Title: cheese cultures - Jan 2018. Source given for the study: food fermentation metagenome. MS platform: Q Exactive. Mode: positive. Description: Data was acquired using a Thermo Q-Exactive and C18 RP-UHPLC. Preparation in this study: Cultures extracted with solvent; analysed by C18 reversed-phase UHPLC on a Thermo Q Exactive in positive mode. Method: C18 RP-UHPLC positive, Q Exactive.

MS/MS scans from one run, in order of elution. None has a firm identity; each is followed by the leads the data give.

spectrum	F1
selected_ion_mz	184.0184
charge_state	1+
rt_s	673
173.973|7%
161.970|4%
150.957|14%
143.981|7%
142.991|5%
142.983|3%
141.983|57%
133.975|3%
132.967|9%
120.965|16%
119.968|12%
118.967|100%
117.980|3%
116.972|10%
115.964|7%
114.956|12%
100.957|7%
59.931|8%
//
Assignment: Likely inorganic or metal-containing ion. (p = 0.80)

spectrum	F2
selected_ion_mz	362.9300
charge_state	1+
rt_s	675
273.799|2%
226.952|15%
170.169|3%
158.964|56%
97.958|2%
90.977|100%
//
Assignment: Reads as salt cluster ion (C2H9O10SNa6+). (p = 0.97)

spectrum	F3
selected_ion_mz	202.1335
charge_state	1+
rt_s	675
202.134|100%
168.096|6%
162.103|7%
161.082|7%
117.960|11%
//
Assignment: Ion formula C12H16N3+; adduct and structure open. This scan alone may not settle the call.

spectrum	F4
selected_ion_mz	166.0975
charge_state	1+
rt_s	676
166.097|51% C8H12N3O+ (precursor)
149.081|7%
148.087|22% C8H10N3+ loss of H2O
126.066|2%
125.972|17%
125.107|2%
125.082|51%
125.071|9% C6H9N2O+ loss of C2H3N
124.087|100% C6H10N3+ loss of C2H2O
123.091|5% C7H11N2+ loss of HNCO
116.972|8%
107.060|4% C6H7N2+ loss of C2H5NO
102.956|12%
84.946|11%
84.064|2%
84.045|6% C4H6NO+ loss of C4H6N2
83.060|26% C4H7N2+ loss of C4H5NO
59.061|4% C2H7N2+
//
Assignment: Ion C8H12N3O+, likely [M+H]+ of C8H11N3O; structure open. (p = 0.87).
Candidates for C8H11N3O [M+H]+, with the chance of each: N-(2,5-dimethylpyrimidin-4-yl)acetamide, CC(=O)Nc1nc(C)ncc1C (in silico): 0.09; CC(=O)Nc1cnc(C)nc1C (in silico): 0.04; CC(=O)Nc1nc(C)cnc1C (in silico): 0.04; none of these: 0.83

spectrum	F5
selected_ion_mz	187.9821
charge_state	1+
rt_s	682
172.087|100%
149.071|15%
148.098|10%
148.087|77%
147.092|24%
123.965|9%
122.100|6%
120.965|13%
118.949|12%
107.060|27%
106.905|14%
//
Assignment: No confident formula. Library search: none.

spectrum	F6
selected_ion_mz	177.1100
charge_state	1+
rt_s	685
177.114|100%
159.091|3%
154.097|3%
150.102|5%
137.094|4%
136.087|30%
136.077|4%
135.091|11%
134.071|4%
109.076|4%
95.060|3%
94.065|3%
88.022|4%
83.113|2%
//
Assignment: By mass alone: 109.076 C6H9N2+, 95.060 C5H7N2+, 94.065 C6H8N+. No confident formula. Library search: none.

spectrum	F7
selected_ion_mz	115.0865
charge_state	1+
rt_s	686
115.087|12% C5H11N2O+ (precursor)
91.057|28%
74.097|35%
74.060|14% C3H8NO+ loss of C2H3N
73.076|100% C3H9N2+ loss of C2H2O
73.047|9%
72.081|5% C4H10N+ loss of HNCO
70.065|22% C4H8N+ loss of CH3NO
69.070|2%
60.064|2%
60.045|5% C2H6NO+ loss of C3H5N
59.061|32% C2H7N2+ loss of C3H4O
57.070|3%
56.050|32% C3H6N+ loss of C2H5NO
55.055|2%
//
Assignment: Ion C5H11N2O+, likely [M+H]+ of C5H10N2O; structure open. (p = 0.87).
Candidates for C5H10N2O [M+H]+, with the chance of each: N-(1-aminopropylidene)acetamide, CCC(N)=NC(C)=O: 0.08; N-ethanimidoyl-N-methylacetamide, CC(=N)N(C)C(C)=O: 0.05; none of these: 0.87

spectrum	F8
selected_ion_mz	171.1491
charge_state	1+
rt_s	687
171.149|100% C9H19N2O+ (precursor)
130.159|25%
130.061|7%
129.965|2%
116.972|7%
116.053|2%
89.071|75% C3H9N2O+ loss of C6H10
83.086|10% C6H11+ loss of C3H8N2O
72.045|52% C3H6NO+ loss of C6H13N
57.070|6% C4H9+
55.055|2%
//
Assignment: Tentatively 3-Cyclohexyl-1,1-dimethylurea, CN(C)C(=O)NC1CCCCC1 (C9H18N2O, [M+H]+). (p = 0.54).
Candidates for C9H18N2O [M+H]+, with the chance of each: 3-Cyclohexyl-1,1-dimethylurea, CN(C)C(=O)NC1CCCCC1: 0.54; none of these: 0.46

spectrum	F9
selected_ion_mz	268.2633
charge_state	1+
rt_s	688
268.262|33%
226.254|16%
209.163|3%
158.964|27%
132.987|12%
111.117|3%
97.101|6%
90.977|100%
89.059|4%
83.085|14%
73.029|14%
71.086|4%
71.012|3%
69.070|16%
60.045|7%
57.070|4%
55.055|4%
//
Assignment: Tentative composition C17H34NO+. The call may need more than this one scan. Some main peaks are unassigned, so the spectrum may be mixed.

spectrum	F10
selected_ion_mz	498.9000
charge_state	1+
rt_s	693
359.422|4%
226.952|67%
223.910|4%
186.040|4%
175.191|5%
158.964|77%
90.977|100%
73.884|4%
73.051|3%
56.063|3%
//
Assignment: Reads as salt cluster ion (C7H3O10F6Na6+). (p = 0.96)

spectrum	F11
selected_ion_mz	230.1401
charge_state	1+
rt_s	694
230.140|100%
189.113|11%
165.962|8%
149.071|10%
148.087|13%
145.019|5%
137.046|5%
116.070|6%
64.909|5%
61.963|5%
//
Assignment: Ion formula C12H16N5+; adduct and structure open. This scan alone may not settle the call.

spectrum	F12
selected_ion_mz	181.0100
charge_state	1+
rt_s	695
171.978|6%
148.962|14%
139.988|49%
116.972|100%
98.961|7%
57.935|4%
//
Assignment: Likely inorganic or metal-containing ion. (p = 0.80)

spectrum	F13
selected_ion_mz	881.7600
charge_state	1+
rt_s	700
881.760|19% C55H102NaO6+ (precursor)
599.503|22%
577.519|21%
135.117|26% C10H15+
123.116|19% C9H15+
121.101|24% C9H13+
109.101|54% C8H13+
97.101|50% C7H13+
95.085|100% C7H11+
93.070|21% C7H9+
85.101|38% C6H13+
83.086|75% C6H11+
81.070|75% C6H9+
71.086|56% C5H11+
69.070|72% C5H9+
67.055|53% C5H7+
57.070|64% C4H9+
55.055|21% C4H7+
//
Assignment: Ion C55H102NaO6+, likely [M+Na]+ of C55H102O6; structure open. Class: Glycerolipids. (p = 0.89)

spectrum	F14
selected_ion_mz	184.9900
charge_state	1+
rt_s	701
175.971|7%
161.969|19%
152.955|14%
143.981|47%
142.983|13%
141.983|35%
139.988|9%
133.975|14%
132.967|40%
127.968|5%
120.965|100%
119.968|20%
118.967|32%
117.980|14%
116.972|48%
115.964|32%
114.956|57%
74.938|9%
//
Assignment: Likely inorganic or metal-containing ion. (p = 0.80)

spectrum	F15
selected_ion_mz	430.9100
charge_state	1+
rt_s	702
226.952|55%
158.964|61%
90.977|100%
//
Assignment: Likely inorganic or metal-containing ion. (p = 0.80)

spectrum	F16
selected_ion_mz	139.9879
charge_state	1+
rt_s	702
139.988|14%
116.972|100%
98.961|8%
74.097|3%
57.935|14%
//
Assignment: Reads as nickel adduct ion (NiC4H6N2+). (p = 0.60)

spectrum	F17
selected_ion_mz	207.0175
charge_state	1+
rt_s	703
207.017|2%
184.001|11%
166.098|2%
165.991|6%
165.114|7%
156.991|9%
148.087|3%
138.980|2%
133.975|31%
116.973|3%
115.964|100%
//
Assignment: Likely inorganic or metal-containing ion. This scan alone may not settle the call. (p = 0.78)

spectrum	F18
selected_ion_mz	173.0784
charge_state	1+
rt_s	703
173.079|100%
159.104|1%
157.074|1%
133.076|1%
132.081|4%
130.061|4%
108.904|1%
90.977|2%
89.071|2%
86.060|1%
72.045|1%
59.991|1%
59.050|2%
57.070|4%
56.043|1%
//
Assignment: Tentative composition C6H14NaO4+.

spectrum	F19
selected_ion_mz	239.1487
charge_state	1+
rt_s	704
239.148|7% C10H23O6+ (precursor)
198.221|6%
198.128|5%
133.086|38% C6H13O3+
97.101|4%
91.054|7% C7H7+
89.060|100% C4H9O2+
69.070|5% C5H9+
62.982|4%
60.045|3%
//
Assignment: Likely pentaethylene glycol, OCCOCCOCCOCCOCCO or a close isomer (C10H22O6, [M+H]+). Class: Organooxygen compounds. (p = 0.81).
Candidates for C10H22O6 [M+H]+, with the chance of each: pentaethylene glycol, OCCOCCOCCOCCOCCO: 0.43; none of these: 0.57

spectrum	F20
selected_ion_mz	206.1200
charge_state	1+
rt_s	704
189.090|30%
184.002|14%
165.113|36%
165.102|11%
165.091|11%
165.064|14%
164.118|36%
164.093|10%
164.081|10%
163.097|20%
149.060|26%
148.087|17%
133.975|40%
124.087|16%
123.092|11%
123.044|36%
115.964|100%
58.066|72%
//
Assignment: By mass alone: 58.066 C3H8N+. No confident formula. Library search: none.

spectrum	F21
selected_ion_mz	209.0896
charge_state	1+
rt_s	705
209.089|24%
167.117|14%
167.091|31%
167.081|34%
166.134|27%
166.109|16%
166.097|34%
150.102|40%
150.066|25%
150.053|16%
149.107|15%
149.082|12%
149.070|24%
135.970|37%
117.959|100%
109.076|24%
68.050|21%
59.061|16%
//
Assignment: Ion formula C8H14N2NaO3+; adduct and structure open. Another ion of the same compound would help confirm this.

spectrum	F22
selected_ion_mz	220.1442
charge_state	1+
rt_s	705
220.145|100% C12H18N3O+ (precursor)
179.118|9% C10H15N2O+ loss of C2H3N
179.093|16%
179.080|7%
178.133|32% C10H16N3+ loss of C2H2O
178.110|9% C10H14N2O+•
178.098|17% C9H12N3O+ loss of C3H6
177.138|7% C11H17N2+ loss of HNCO
177.114|64%
162.103|6% C9H12N3+ loss of C3H6O
161.107|14% C10H13N2+ loss of C2H5NO
161.082|6%
160.088|7% C9H10N3+ loss of C3H8O
137.108|18% C8H13N2+ loss of C4H5NO
136.087|10% C7H10N3+ loss of C5H8O
124.087|6% C6H10N3+ loss of C6H8O
109.076|6% C6H9N2+
83.060|6% C4H7N2+
//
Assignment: Ion C12H18N3O+, likely [M+H]+ of C12H17N3O; structure open. This scan alone may not settle the call. (p = 0.78)

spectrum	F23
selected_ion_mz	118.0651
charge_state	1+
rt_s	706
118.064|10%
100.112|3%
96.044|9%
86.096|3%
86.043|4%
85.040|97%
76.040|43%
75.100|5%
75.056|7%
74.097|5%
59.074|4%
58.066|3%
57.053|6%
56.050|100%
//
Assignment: Tentative composition C8H8N+.

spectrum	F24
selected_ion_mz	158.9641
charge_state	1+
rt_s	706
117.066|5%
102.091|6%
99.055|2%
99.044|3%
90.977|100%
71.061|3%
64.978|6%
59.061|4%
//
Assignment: Likely inorganic or metal-containing ion. (p = 0.80)

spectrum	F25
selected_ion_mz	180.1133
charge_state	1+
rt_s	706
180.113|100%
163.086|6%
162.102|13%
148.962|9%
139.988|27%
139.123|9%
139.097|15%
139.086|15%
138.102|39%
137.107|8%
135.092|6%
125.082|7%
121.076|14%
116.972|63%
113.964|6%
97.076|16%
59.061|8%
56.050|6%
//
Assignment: Ion formula C9H14N3O+; adduct and structure open. This scan alone may not settle the call.
